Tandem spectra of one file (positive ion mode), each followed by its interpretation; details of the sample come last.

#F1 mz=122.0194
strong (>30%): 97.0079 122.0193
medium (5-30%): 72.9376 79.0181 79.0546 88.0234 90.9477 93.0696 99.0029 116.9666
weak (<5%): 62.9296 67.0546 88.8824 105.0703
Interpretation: No confident match or formula. RT = 3.1 min

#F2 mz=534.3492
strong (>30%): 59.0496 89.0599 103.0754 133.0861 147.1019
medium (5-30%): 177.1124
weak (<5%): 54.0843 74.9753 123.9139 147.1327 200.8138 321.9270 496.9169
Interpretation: Main product ions: 177.1124 C8H17O4+, 147.1019 C7H15O3+, 133.0861 C6H13O3+, 103.0754 C5H11O2+, 89.0599 C4H9O2+, 59.0496 C3H7O+. Likely COCCOCCOCCOCCOCCOCCOCCOCCOCCOCCOCCO (C23H48O12, [M+NH4]+). (p = 0.72). RT = 3.1 min.
Candidates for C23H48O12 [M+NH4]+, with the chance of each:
COCCOCCOCCOCCOCCOCCOCCOCCOCCOCCOCCO 0.72
none of these 0.28

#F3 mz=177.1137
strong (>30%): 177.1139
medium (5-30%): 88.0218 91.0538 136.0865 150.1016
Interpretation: Losses from the precursor: HCN to 150.1016. Peaks explained: 150.1016 C8H12N3+, 136.0865 C7H10N3+, 91.0538 C7H7+. Tentative composition C9H13N4+. (p = 0.88). RT = 6.0 min

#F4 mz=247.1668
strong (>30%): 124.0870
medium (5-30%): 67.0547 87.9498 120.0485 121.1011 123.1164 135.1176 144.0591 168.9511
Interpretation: The ion is C12H19N6+. A better scan would help confirm this. (p = 0.96). RT = 7.0 min

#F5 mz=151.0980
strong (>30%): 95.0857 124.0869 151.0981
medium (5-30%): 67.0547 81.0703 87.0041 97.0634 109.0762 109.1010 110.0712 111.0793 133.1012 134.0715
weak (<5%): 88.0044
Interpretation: Losses from the precursor: NH3 to 134.0715, HCN to 124.0869. Fragments: 134.0715 C7H8N3+, 124.0869 C6H10N3+, 110.0712 C5H8N3+, 67.0547 C5H7+. The ion is C7H11N4+. (p = 0.97). RT = 7.1 min

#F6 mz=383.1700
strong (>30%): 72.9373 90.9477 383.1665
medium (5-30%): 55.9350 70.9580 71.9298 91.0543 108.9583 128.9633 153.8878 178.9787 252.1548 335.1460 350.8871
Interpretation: Likely iron adduct ion: FeC13H33N3O6+. A better scan would help confirm this. (p = 0.78). RT = 7.7 min

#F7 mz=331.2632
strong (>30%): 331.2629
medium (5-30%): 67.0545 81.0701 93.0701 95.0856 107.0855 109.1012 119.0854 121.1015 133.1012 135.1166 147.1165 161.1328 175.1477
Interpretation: Peaks explained: 133.1012 C10H13+, 95.0856 C7H11+, 93.0701 C7H9+, 81.0701 C6H9+. Tentatively the lipid FA 22:4;O (C22H36O3, [M+H-H2O]+). (p = 0.80). RT = 7.9 min

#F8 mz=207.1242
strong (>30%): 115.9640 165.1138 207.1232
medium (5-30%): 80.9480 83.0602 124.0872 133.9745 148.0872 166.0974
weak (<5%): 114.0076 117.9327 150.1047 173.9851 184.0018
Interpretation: Losses from the precursor: C2H2O to 165.1138. Tentative composition C10H15N4O+. This ion alone may not settle the call. Some main peaks are unassigned, so the spectrum may be mixed. RT = 8.1 min

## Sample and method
Source: Mus musculus
Instrument: Q Exactive
Study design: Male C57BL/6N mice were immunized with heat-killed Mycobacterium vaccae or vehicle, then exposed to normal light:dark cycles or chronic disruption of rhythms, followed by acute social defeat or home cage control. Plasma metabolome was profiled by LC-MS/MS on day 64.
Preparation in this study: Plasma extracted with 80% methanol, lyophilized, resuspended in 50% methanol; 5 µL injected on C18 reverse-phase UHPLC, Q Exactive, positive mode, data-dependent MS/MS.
Setting: chronic disruption of rhythms
Material: blood plasma
Treatment: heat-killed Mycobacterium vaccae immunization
Strain: C57BL/6N
Method: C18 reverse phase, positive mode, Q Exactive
Time: day 64
Social defeat: yes
Latitude and longitude as deposited: 40.10 N, 107.25 W
Study: ONR Primary - plasma
